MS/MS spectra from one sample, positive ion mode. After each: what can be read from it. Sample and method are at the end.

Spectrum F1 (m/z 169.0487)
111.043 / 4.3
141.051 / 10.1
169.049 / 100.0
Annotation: Ion formula C8H9O4+; adduct and structure open. A better scan would help confirm this. tR 2.1 min.

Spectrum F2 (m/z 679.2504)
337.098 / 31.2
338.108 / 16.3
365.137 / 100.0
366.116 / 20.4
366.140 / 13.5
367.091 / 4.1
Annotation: Tentative composition C35H35N8O5S+. A better scan would help confirm this. (p = 0.58). tR 2.1 min.
Chance of each structure for C35H34N8O5S [M+H]+: [C-]#[N+]C(=Cc1cc2c(s1)-c1ccc(N(C)CCOC(=O)NCc3ccc(COc4nc(N)nc5nc[nH]c45)cc3)cc1C2(C)C)C(=O)OC 0.21 | COC(=O)C(C#N)=Cc1cc2c(s1)-c1ccc(N(C)CCOC(=O)NCc3ccc(COc4nc(N)nc5nc[nH]c45)cc3)cc1C2(C)C 0.06 | something else 0.73

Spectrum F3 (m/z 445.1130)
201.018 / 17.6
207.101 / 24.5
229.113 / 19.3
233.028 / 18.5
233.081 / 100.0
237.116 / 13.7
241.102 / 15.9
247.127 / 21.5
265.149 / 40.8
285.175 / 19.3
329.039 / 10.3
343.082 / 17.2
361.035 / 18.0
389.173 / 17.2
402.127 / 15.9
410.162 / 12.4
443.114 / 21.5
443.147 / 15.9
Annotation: Tentative composition C20H22NaO10+. This ion alone may not settle the call. (p = 0.72). tR 2.1 min.

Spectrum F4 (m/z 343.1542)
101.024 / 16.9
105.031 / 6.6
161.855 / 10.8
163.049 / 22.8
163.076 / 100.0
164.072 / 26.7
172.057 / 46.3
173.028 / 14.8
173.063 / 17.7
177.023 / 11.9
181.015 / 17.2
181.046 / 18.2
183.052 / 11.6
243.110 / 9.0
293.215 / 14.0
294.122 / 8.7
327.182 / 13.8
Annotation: Ion formula C20H23O5+; adduct and structure open. A better scan would help confirm this. Some main peaks are unassigned, so the spectrum may be mixed. tR 2.1 min.

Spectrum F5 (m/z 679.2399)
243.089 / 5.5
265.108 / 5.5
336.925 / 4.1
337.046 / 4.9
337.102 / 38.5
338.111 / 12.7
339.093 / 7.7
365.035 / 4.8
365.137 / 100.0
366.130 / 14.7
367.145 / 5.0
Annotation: Tentative composition C35H35N8O5S+. (p = 0.58). tR 2.1 min.
Chance of each structure for C35H34N8O5S [M+H]+: [C-]#[N+]C(=Cc1cc2c(s1)-c1ccc(N(C)CCOC(=O)NCc3ccc(COc4nc(N)nc5nc[nH]c45)cc3)cc1C2(C)C)C(=O)OC 0.19 | COC(=O)C(C#N)=Cc1cc2c(s1)-c1ccc(N(C)CCOC(=O)NCc3ccc(COc4nc(N)nc5nc[nH]c45)cc3)cc1C2(C)C 0.06 | something else 0.75

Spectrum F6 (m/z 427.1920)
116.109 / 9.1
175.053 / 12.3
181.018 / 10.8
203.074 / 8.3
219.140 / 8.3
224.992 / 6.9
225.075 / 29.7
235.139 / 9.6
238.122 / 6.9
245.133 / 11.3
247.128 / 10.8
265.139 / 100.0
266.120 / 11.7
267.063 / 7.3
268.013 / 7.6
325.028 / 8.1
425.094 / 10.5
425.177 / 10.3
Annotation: Neutral losses: C6H10O5 to 265.139, C6H12O6 to 247.128. Fragments with one fitting formula: 116.109 C6H14NO+. tR 2.1 min.

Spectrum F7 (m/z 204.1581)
95.085 / 6.2 "C7H11+ loss of C3H11NO3"
126.123 / 12.0
144.101 / 4.0 "C7H14NO2+ loss of C3H8O"
144.115 / 5.0
145.119 / 3.9
168.126 / 1.4
186.149 / 19.9 "C10H20NO2+ loss of H2O"
187.157 / 6.3
187.219 / 1.8
204.158 / 100.0 "C10H22NO3+ precursor"
Annotation: Tentative composition C10H22NO3+. (p = 0.68). tR 2.1 min.
Chance of each structure for C10H21NO3 [M+H]+: 2-(hydroxymethyl)-5-pentylpyrrolidine-3,4-diol, CCCCCC1NC(CO)C(O)C1O 0.11 | something else 0.89

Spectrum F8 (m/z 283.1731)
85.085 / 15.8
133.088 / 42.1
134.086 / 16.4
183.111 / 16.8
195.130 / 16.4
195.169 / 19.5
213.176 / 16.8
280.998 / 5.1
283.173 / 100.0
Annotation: Ion formula C12H27O7+; adduct and structure open. A better scan would help confirm this. tR 2.2 min.

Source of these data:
Species: Homo sapiens
Instrument: maXis
Study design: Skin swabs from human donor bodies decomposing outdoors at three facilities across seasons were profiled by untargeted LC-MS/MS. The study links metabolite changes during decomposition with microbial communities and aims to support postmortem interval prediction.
Material: skin swab
Extract: 80% methanol
Treatment: decomposition of donor body outdoors
Method: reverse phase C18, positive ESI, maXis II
Clinical group: deceased
Title: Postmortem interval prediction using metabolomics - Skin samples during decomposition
